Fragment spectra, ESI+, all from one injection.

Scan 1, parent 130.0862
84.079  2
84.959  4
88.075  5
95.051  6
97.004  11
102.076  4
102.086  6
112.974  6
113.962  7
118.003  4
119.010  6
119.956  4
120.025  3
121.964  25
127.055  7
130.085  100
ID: Best ion formula, uncertain: C6H12NO2+. RT = 6.3 min

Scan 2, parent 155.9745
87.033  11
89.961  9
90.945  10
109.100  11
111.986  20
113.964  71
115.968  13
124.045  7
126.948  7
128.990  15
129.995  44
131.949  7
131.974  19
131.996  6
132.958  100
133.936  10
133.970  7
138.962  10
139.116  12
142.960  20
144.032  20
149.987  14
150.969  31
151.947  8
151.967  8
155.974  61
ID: Likely inorganic or metal-containing ion. (p = 0.80). RT = 6.4 min

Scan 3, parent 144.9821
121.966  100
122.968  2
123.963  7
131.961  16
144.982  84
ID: Likely inorganic or metal-containing ion. (p = 0.80). RT = 6.3 min

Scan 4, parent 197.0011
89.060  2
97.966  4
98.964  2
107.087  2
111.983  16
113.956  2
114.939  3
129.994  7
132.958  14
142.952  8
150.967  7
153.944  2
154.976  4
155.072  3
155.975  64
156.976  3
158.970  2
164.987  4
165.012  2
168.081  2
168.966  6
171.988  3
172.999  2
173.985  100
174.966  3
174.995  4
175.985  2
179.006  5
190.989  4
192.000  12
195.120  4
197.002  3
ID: Likely inorganic or metal-containing ion. (p = 0.80). RT = 6.4 min

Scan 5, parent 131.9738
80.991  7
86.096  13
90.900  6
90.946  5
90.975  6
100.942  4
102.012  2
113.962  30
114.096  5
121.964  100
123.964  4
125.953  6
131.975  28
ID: Likely inorganic or metal-containing ion. (p = 0.80). RT = 6.3 min

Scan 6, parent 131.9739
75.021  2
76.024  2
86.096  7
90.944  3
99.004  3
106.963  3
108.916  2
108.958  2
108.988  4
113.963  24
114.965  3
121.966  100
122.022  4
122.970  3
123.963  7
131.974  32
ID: Likely iron adduct ion: FeC2H6NO2+. (p = 0.97). RT = 6.9 min

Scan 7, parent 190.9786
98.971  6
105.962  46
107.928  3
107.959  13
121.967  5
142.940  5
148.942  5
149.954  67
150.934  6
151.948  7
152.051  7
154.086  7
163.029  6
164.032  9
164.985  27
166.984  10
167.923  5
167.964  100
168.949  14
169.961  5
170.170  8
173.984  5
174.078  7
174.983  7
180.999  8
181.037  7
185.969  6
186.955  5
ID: Likely inorganic or metal-containing ion. (p = 0.80). RT = 6.5 min

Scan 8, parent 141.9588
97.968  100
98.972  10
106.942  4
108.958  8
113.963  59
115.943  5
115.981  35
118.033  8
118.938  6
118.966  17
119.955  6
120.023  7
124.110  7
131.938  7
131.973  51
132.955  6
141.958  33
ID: Likely inorganic or metal-containing ion. (p = 0.80). RT = 6.3 min

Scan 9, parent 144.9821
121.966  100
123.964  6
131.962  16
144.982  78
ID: Likely inorganic or metal-containing ion. (p = 0.80). RT = 5.8 min

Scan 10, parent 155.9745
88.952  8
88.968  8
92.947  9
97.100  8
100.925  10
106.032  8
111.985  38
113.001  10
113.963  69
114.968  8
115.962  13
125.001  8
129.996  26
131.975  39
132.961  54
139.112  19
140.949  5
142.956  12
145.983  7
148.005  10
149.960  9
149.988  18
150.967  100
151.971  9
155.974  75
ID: Likely inorganic or metal-containing ion. (p = 0.80). RT = 5.9 min

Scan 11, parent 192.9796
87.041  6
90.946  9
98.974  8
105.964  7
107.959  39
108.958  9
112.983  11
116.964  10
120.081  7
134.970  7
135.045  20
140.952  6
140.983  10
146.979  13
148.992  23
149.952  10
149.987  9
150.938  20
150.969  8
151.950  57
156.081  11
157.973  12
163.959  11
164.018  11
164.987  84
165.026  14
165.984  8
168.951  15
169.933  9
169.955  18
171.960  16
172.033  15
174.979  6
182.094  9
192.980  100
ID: Likely inorganic or metal-containing ion. (p = 0.80). RT = 5.5 min

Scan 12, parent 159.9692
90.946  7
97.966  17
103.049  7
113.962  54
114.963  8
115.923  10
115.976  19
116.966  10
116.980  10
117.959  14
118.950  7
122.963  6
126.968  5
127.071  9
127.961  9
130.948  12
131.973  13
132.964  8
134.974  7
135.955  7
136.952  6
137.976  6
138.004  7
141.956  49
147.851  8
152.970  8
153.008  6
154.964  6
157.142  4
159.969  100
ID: Best ion formula, uncertain: C4H2NO4S+. The call may need more than this one scan. RT = 5.5 min

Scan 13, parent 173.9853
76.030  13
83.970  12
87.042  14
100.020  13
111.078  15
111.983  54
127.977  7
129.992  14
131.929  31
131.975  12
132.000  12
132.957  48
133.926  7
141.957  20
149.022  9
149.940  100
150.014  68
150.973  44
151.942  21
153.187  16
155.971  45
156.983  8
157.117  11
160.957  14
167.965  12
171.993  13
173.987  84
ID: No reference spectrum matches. No confident formula. Neutral losses: C2H2O to 131.975. RT = 6.2 min

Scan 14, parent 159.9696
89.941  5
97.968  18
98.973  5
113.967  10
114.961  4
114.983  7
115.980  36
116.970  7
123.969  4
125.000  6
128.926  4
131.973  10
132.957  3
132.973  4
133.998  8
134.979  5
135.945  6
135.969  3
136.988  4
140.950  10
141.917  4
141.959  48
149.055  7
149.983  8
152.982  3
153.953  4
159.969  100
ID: Best ion formula, uncertain: C4H2NO4S+. RT = 6.0 min

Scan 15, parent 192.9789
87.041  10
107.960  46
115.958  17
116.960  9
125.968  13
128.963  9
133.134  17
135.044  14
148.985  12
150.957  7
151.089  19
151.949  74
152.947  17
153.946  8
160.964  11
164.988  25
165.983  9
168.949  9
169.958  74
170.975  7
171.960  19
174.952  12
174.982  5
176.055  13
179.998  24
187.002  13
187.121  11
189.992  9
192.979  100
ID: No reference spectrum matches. No confident formula. Neutral losses: CH2O2 + H2O to 128.963. RT = 6.1 min

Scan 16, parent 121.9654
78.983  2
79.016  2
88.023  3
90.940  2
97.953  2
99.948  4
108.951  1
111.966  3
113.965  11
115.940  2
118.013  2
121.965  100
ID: Likely inorganic or metal-containing ion. A better scan would help confirm this. (p = 0.62). RT = 6.8 min

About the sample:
Acquired on: maXis
Study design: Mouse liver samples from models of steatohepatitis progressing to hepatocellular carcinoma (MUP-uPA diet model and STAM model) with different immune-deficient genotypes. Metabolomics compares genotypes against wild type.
Sample: run type: blank
Title: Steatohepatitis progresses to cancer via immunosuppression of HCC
Keywords: HCC, NAFLD, NASH
Accession: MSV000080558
